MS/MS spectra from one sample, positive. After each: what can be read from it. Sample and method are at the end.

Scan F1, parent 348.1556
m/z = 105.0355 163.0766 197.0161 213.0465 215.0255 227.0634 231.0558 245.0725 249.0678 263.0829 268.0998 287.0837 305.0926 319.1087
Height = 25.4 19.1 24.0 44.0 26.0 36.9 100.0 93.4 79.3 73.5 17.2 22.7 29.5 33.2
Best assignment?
Formula: undetermined. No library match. Observed at 4.6 min.

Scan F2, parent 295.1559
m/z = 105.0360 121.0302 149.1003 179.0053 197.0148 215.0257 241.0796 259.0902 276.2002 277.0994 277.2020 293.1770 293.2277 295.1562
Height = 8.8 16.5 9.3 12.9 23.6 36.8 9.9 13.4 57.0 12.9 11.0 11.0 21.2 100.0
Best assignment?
Tentative composition C16H23O5+. A better scan would help confirm this. Much of the strong signal is not assigned to this ion. Observed at 4.0 min.

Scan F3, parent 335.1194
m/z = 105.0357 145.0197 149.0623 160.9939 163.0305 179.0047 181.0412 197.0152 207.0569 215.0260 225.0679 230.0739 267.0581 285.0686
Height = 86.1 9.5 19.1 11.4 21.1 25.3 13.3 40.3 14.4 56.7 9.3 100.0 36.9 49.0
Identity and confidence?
Precursor loses C5H8 to 267.0581. Tentative formulas, best first: C15H19N4O3S+ (score 0.11, explains 97%). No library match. Observed at 3.7 min.

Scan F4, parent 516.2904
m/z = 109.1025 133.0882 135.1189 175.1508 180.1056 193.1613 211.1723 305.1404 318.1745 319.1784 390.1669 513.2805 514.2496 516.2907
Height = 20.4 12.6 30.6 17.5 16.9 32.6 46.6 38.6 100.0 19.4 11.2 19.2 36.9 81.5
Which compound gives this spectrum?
Fragments with one fitting formula: 135.1189 C10H15+, 109.1025 C8H13+. Formula: undetermined. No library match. Observed at 3.9 min.

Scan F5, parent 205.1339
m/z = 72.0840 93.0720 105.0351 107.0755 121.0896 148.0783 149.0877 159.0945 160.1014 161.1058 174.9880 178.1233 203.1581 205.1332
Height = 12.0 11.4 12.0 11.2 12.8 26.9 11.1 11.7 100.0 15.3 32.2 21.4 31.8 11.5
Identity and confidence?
Tentative composition C10H18N2NaO+. This ion alone may not settle the call. Much of the strong signal is not assigned to this ion. Observed at 3.6 min.

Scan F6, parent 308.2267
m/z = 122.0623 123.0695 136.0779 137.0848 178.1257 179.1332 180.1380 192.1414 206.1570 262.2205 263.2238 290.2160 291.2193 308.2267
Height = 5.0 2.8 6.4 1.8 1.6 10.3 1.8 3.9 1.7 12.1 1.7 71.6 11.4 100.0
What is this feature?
Precursor loses H2O to 290.2160, CH2O2 to 262.2205. Tentative formulas, best first: C15H34NO3S+ (score 0.14, explains 68%). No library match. Observed at 4.2 min.

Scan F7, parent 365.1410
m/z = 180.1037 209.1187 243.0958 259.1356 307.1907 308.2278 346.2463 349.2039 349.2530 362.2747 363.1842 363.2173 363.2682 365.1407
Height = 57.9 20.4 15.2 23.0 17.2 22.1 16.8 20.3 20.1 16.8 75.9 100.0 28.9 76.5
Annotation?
Tentative composition C20H22NaO5+. A better scan would help confirm this. Observed at 4.3 min.

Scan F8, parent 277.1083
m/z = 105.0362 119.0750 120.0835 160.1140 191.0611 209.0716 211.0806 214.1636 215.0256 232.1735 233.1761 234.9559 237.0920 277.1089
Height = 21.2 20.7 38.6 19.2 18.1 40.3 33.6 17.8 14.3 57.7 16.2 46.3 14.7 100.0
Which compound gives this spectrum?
Reads as inorganic or metal-containing ion. A better scan would help confirm this. Observed at 3.9 min.

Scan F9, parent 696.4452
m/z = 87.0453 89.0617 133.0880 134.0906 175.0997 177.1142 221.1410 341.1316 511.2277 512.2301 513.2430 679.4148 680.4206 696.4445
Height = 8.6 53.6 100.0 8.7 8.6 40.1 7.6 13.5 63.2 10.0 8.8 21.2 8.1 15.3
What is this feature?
Tentative composition C30H66NO16+. Observed at 3.5 min.
Assigned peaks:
  87.0453 = C4H7O2+
  89.0617 = C4H9O2+
  177.1142 = C8H17O4+
  511.2277 = C18H39O16+
  679.4148 = C30H63O16+
  696.4445 = C30H66NO16+ precursor

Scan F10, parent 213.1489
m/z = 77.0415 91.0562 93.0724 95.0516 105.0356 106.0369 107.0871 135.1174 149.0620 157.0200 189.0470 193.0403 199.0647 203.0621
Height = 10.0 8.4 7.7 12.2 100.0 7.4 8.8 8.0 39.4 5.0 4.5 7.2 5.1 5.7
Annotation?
Tentative composition C12H21O3+. A better scan would help confirm this. Observed at 4.4 min.
Assigned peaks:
  91.0562 = C7H7+
  105.0356 = C7H5O+
  107.0871 = C8H11+
  135.1174 = C10H15+

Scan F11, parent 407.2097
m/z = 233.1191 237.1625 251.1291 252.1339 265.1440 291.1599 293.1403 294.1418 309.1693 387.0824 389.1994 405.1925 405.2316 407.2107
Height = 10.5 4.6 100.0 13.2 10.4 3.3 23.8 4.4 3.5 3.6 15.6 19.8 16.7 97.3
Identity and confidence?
Precursor loses H2O to 389.1994. Tentative formulas, best first: C23H27N4O3+ (score 0.26, explains 84%). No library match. Observed at 4.1 min.

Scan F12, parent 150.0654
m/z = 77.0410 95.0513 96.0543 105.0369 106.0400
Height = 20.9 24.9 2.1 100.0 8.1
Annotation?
Tentative composition C7H8N3O+. A better scan would help confirm this. Much of the strong signal is not assigned to this ion. Observed at 3.7 min.

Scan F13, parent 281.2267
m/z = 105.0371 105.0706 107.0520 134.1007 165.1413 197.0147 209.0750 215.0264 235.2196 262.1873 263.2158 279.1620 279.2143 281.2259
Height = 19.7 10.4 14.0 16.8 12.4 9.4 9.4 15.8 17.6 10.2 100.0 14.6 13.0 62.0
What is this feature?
Precursor loses H2O to 263.2158, CH2O2 to 235.2196. Formula: undetermined. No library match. Observed at 4.1 min.

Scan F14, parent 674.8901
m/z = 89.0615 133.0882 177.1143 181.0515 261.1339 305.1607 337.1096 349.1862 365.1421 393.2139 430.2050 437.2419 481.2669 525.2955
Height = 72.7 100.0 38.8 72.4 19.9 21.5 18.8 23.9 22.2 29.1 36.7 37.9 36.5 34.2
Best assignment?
Fragments with one fitting formula: 89.0615 C4H9O2+. Often a marker: 89.0615 (polyethylene glycol unit); isomers are possible. Formula: undetermined. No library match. Observed at 3.9 min.

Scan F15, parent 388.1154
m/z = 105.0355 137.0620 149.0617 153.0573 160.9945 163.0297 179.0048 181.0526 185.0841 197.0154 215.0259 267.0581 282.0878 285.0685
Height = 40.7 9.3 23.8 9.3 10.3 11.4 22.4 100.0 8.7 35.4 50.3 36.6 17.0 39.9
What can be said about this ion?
Tentative formulas, best first: C15H22N3O7S+ (score 0.15, explains 94%). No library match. Observed at 3.7 min.

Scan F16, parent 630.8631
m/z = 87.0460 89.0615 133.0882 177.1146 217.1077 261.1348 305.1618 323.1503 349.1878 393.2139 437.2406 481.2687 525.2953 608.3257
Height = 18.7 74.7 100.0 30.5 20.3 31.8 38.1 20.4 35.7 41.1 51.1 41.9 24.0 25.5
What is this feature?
Fragments with one fitting formula: 89.0615 C4H9O2+, 87.0460 C4H7O2+. Often a marker: 89.0615 (polyethylene glycol unit); isomers are possible. Formula: undetermined. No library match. Observed at 3.8 min.

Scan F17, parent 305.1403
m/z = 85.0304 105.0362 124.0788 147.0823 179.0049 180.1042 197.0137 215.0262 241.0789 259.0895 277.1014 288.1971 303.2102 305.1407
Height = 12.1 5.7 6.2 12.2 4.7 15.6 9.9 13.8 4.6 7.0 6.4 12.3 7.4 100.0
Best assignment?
Fragments with one fitting formula: 85.0304 C4H5O2+. Formula: undetermined. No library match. Observed at 3.9 min.

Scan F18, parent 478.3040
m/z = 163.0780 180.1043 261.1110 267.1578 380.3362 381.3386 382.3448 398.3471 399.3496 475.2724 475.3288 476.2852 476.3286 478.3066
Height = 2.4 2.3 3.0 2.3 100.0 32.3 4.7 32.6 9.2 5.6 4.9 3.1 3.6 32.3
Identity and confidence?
Tentative composition C27H44NO4S+. Observed at 4.4 min.
Assigned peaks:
  380.3362 = C27H42N+
  398.3471 = C27H44NO+

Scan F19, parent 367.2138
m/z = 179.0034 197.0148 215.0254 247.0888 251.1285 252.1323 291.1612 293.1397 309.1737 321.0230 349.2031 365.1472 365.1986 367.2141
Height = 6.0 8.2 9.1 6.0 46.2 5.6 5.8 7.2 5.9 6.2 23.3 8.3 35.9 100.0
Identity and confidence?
Tentative composition C20H31O6+. Observed at 3.8 min.

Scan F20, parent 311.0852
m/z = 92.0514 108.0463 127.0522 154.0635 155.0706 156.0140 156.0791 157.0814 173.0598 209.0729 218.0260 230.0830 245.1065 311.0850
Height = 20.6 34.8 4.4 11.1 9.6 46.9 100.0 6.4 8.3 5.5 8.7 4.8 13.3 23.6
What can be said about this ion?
[M+H]+ of C12H14N4O4S; best candidate, uncertain: Sulfadimethoxine, COc1cc(NS(=O)(=O)c2ccc(N)cc2)nc(OC)n1. A better scan would help confirm this. Observed at 3.8 min.
Assigned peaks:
  127.0522 = C5H7N2O2+
  155.0706 = C8H11O3+
  245.1065 = C12H13N4O2+
  311.0850 = C12H15N4O4S+ precursor
Candidates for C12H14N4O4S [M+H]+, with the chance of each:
  Sulfadimethoxine, COc1cc(NS(=O)(=O)c2ccc(N)cc2)nc(OC)n1: 0.64
  sulphamoprine, COc1cc(OC)nc(NS(=O)(=O)c2ccc(N)cc2)n1: 0.08
  Sulfadoxine, COc1ncnc(NS(=O)(=O)c2ccc(N)cc2)c1OC: 0.04
  not listed: 0.24

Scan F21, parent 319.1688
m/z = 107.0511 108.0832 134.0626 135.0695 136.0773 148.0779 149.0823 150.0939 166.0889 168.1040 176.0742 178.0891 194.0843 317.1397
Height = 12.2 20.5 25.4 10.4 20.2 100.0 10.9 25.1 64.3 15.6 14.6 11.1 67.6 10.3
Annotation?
Tentative composition C17H23N2O4+. A better scan would help confirm this. Much of the strong signal is not assigned to this ion. Observed at 3.9 min.

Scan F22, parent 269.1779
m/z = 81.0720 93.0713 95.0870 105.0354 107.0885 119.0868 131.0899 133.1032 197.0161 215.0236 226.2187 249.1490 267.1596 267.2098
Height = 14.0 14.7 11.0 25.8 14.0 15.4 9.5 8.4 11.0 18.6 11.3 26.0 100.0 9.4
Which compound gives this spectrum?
Tentative composition C15H25O4+. A better scan would help confirm this. Observed at 4.5 min.

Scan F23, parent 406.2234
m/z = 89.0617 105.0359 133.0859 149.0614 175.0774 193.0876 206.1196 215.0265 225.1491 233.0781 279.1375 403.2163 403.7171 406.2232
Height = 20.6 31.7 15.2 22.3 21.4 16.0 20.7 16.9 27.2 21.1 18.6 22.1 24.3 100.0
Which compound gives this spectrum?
Fragments with one fitting formula: 89.0617 C4H9O2+. Often a marker: 89.0617 (polyethylene glycol unit); isomers are possible. Formula: undetermined. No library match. Observed at 3.7 min.

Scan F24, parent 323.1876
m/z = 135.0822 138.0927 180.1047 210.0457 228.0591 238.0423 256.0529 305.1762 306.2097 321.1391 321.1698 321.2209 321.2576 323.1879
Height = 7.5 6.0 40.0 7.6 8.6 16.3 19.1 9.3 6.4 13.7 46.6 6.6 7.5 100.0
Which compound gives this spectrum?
Precursor loses H2O to 305.1762. Formula: undetermined. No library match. Observed at 4.3 min.

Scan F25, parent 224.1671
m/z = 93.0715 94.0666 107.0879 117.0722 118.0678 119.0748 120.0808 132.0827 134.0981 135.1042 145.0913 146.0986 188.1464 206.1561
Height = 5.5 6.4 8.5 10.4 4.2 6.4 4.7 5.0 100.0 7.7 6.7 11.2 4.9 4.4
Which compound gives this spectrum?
Tentative composition C13H22NO2+. A better scan would help confirm this. Observed at 4.5 min.
Assigned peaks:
  93.0715 = C7H9+
  94.0666 = C6H8N+
  120.0808 = C8H10N+
  134.0981 = C9H12N+
  146.0986 = C10H12N+
  206.1561 = C13H20NO+

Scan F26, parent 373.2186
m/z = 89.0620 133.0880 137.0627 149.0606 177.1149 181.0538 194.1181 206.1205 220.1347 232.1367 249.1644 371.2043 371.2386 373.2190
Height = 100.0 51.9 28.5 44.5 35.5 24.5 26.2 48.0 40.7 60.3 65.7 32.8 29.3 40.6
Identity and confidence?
Tentative composition C19H33O7+. A better scan would help confirm this. Much of the strong signal is not assigned to this ion. Observed at 3.6 min.

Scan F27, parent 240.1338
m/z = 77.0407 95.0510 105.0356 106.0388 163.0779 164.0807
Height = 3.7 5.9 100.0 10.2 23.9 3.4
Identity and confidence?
Fragments with one fitting formula: 95.0510 C6H7O+. Tentative formulas, best first: C11H18N3O3+ (score 0.46, explains 72%). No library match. Observed at 4.5 min.

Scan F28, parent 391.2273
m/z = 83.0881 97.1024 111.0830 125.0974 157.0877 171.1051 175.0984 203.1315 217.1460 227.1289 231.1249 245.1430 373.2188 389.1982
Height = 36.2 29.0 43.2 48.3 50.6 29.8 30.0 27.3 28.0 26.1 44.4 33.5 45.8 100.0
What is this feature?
Precursor loses H2O to 373.2188. Fragments with one fitting formula: 97.1024 C7H13+. Formula: undetermined. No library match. Observed at 4.4 min.

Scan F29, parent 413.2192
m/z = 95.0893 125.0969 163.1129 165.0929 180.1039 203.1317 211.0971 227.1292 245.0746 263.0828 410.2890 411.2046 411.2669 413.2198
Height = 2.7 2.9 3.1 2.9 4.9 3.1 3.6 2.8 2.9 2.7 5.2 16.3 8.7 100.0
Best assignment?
Tentative composition C19H34NaO8+. This ion alone may not settle the call. Observed at 4.4 min.

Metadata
Source: Homo sapiens
Instrument: impact
Method: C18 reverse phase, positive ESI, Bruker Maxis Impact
Extract: methanol-water (1:1)
Material: feces
Clinical group: healthy
Data set: SEED Grants - - Fecal
